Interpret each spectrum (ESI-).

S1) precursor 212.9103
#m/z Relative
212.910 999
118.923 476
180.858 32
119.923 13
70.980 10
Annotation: Likely inorganic or metal-containing ion. Confidence 0.80. Observed at 9.9 min. CE 21.5.

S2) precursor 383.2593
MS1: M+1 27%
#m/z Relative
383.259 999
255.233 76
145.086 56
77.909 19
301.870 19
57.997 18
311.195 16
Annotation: Best ion formula, uncertain: C25H35O3-. Observed at 9.9 min. CE 21.5.

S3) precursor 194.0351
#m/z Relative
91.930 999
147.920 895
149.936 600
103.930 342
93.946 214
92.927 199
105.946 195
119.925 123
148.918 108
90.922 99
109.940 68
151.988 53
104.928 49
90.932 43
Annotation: Likely inorganic or metal-containing ion. Confidence 0.80. The spectrum may be mixed. Observed at 9.9 min. CE 21.5.

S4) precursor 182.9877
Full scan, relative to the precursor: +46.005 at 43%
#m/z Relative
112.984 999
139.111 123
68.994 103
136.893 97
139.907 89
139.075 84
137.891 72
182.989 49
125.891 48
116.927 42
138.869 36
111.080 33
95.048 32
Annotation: Likely inorganic or metal-containing ion. This scan alone may not settle the call. Confidence 0.78. Observed at 9.9 min. CE 21.5.

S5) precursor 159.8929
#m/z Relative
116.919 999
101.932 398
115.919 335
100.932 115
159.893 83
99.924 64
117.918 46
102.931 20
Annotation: Likely inorganic or metal-containing ion. Confidence 0.80. The spectrum may be mixed. Observed at 9.9 min. CE 21.5.

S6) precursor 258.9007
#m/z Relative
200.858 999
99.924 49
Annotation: Likely inorganic or metal-containing ion. This scan alone may not settle the call. Confidence 0.78. Observed at 9.9 min. CE 21.5.

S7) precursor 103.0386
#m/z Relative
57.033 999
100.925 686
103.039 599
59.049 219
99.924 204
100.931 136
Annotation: Precursor loses CH2O2 to 57.033. No confident formula. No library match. The spectrum may be mixed. Observed at 9.9 min. CE 21.5.

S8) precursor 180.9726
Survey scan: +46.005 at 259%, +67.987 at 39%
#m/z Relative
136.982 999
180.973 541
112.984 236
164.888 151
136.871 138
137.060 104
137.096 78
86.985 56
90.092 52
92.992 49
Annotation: Likely inorganic or metal-containing ion. Confidence 0.80. Observed at 10.0 min. CE 21.5.

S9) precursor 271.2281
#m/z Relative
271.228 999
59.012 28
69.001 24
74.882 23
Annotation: Best ion formula, uncertain: C16H31O3-. Observed at 10.0 min. CE 21.5.

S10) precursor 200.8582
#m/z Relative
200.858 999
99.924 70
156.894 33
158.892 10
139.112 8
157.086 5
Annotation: Likely inorganic or metal-containing ion. Confidence 0.80. Observed at 10.0 min. CE 21.5.

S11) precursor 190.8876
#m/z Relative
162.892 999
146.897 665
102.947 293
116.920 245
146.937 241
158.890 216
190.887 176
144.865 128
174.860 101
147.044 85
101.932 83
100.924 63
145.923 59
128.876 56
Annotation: Likely inorganic or metal-containing ion. Confidence 0.80. The spectrum may be mixed. Observed at 10.0 min. CE 21.5.

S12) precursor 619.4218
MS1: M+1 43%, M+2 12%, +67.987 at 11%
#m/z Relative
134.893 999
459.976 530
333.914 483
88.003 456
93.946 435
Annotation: Best ion formula, uncertain: C36H59O8-. Much of the strong signal is not assigned to this ion. Observed at 9.9 min. CE 21.5.

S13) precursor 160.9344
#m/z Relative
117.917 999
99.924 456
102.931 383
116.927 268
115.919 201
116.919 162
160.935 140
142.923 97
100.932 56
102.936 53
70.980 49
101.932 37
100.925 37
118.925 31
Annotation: Likely inorganic or metal-containing ion. Confidence 0.80. The spectrum may be mixed. Observed at 9.9 min. CE 21.5.

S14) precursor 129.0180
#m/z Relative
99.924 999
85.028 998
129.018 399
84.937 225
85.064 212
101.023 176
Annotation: Likely inorganic or metal-containing ion. This scan alone may not settle the call. Confidence 0.78. The spectrum may be mixed. Observed at 10.0 min. CE 21.5.

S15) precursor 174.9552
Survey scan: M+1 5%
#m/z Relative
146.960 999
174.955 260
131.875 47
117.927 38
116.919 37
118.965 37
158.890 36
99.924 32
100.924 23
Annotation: Likely inorganic or metal-containing ion. Confidence 0.80. Observed at 9.9 min. CE 21.5.

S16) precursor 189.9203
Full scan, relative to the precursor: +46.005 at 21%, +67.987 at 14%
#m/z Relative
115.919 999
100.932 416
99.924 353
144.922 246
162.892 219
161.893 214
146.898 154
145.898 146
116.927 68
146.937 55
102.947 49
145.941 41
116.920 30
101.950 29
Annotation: Likely inorganic or metal-containing ion. Confidence 0.80. Observed at 10.0 min. CE 21.5.

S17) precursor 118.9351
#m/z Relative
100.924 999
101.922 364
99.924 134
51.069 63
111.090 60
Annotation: Likely inorganic or metal-containing ion. This scan alone may not settle the call. Confidence 0.78. The spectrum may be mixed. Observed at 9.9 min. CE 21.5.

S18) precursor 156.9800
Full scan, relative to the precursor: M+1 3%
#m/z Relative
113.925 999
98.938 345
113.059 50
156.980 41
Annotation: Likely inorganic or metal-containing ion. Confidence 0.80. Observed at 9.9 min. CE 21.5.

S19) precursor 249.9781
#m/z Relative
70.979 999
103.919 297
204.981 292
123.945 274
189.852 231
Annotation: Likely inorganic or metal-containing ion. Confidence 0.80. Observed at 10.0 min. CE 21.5.

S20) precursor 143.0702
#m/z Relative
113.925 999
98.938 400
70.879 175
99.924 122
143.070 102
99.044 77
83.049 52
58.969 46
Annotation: Likely inorganic or metal-containing ion. This scan alone may not settle the call. Confidence 0.78. The spectrum may be mixed. Observed at 9.9 min. CE 21.5.

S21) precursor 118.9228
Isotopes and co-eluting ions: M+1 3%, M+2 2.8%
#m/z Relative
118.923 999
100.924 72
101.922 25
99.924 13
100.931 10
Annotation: Likely inorganic or metal-containing ion. Confidence 0.80. Observed at 10.0 min. CE 21.5.

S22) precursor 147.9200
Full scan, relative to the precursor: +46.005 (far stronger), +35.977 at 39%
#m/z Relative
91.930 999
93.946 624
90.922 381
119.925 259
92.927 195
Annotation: Likely inorganic or metal-containing ion. Confidence 0.80. Observed at 9.9 min. CE 21.5.

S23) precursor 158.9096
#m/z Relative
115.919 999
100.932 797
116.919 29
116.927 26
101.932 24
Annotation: Likely inorganic or metal-containing ion. Confidence 0.80. The spectrum may be mixed. Observed at 9.9 min. CE 21.5.

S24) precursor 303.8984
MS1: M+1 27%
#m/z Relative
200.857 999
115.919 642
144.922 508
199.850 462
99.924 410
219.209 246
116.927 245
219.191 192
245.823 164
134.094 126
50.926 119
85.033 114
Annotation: Likely inorganic or metal-containing ion. Confidence 0.80. Observed at 10.0 min. CE 21.5.

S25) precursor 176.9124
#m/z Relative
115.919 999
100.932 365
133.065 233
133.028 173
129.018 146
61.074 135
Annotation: Likely inorganic or metal-containing ion. Confidence 0.80. Observed at 10.0 min. CE 21.5.

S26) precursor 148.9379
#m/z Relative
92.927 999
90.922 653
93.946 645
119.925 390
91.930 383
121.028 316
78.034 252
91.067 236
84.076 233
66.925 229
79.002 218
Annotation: Likely inorganic or metal-containing ion. Confidence 0.80. The spectrum may be mixed. Observed at 9.9 min. CE 21.5.

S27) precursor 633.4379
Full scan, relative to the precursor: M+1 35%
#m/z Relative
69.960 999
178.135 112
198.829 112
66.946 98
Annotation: Best ion formula, uncertain: C37H61O8-. This scan alone may not settle the call. Much of the strong signal is not assigned to this ion. Observed at 10.0 min. CE 21.5.

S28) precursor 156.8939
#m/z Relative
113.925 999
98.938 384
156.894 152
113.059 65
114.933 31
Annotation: Likely inorganic or metal-containing ion. Confidence 0.80. The spectrum may be mixed. Observed at 9.9 min. CE 21.5.

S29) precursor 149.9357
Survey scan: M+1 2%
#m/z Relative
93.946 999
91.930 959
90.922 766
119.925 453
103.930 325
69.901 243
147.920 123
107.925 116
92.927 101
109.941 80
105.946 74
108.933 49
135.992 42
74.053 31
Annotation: Likely inorganic or metal-containing ion. Confidence 0.80. Observed at 9.9 min. CE 21.5.

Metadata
Organism: Solanum lycopersicum
Mass spectrometer: Thermo Q Exactive Plus Orbitrap
Material: roots
Extract: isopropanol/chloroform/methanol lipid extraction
Strain: Moneymaker
Method: C30 reversed phase, negative mode
Treatment: control (no waterlogging)
Dataset: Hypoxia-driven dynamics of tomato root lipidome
